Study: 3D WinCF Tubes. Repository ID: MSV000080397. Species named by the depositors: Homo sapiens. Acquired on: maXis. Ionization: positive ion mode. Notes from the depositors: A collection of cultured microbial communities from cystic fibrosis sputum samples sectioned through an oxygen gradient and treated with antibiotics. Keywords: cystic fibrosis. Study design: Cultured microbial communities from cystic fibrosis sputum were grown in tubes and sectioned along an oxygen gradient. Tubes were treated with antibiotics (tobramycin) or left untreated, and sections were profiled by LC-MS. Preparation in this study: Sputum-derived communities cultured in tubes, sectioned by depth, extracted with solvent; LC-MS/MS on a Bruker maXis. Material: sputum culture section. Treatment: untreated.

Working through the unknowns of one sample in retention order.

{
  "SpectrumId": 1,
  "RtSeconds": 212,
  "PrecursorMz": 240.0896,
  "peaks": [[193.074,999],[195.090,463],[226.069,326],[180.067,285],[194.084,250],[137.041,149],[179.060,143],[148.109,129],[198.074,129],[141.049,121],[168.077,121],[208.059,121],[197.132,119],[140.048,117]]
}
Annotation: Neutral losses: CH2O2 to 194.084, C2H4O2 to 180.067.

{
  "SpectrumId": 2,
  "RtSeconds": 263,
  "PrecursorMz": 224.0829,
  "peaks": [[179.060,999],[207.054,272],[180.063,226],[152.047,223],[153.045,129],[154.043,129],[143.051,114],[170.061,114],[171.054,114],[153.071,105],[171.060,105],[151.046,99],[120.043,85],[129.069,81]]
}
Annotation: Likely formula C13H9N3O ([M+H]+, ion C13H10N3O+). This scan alone may not settle the call.
Peaks: 120.043 C7H6NO+ | 129.069 C10H9+ | 171.054 C10H7N2O+ | 179.060 C12H7N2+ | 207.054 C13H7N2O+
Structure candidates for C13H9N3O [M+H]+, most likely first: phenazine-1-carboxamide, NC(=O)c1cccc2nc3ccccc3nc12 (0.36) | not listed (0.64)

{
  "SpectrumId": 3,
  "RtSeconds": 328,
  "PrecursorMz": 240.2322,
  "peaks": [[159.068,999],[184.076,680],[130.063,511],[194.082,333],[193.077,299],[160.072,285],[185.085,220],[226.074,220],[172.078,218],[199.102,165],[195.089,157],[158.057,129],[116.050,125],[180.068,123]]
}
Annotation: Not annotated.

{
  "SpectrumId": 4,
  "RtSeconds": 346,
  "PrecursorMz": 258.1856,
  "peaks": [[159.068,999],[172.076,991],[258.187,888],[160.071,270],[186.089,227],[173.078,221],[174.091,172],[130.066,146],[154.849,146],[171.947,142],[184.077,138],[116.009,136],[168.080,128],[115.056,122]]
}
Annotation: Ranked ion formulas (unconfirmed): C17H24NO+ (score 0.74, explains 39%). If right, neutral C17H23NO, [M+H]+. Under C17H24NO+: main product ions: 174.091 C11H12NO+, 172.076 C11H10NO+, 130.066 C9H8N+.

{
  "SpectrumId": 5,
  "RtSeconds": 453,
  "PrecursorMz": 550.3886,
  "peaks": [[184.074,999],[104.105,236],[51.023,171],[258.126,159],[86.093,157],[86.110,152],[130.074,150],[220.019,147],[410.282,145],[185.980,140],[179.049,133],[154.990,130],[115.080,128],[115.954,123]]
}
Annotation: A weak lead: LPC 20:1 or its isomer PC O-20:1, C28H56NO7P, [M+H]+.

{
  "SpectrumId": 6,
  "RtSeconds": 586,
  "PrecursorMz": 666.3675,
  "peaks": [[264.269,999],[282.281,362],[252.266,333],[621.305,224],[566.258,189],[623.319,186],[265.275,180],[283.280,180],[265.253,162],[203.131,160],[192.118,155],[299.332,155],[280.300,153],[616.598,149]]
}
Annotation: Neutral losses: C2H7N to 621.305.

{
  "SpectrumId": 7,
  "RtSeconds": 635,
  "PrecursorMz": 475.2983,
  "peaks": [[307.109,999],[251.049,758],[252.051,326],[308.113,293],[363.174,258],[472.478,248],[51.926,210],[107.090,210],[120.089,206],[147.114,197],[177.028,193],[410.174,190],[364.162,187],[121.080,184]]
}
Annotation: Tentative composition C28H44O4P+. Some main peaks are unassigned, so the spectrum may be mixed.

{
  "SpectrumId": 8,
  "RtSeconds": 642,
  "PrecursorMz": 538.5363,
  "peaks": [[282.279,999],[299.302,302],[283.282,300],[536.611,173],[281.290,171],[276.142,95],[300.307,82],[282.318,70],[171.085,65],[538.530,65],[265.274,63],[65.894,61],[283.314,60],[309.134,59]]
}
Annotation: Tentative composition C34H69N2O2+. The selected precursor is its M+1 isotope peak.

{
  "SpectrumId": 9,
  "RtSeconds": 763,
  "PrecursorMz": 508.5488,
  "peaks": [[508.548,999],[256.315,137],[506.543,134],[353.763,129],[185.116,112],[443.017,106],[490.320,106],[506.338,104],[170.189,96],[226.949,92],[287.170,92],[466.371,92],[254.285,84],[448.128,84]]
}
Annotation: Tentative composition C34H70NO+. This scan alone may not settle the call.

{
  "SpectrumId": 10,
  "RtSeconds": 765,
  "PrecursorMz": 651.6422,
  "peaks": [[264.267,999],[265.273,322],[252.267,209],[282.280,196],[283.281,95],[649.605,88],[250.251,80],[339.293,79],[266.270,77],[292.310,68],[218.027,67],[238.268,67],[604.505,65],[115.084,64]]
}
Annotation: Tentative composition C42H84NO3+. The selected precursor is its M+1 isotope peak.

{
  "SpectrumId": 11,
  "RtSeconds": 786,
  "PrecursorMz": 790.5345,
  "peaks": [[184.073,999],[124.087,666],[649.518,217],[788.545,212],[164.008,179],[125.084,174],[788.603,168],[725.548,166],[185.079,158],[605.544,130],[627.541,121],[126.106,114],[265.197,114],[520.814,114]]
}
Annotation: Tentative composition C45H77NO8P+.
Peaks: 649.518 C43H69O4+
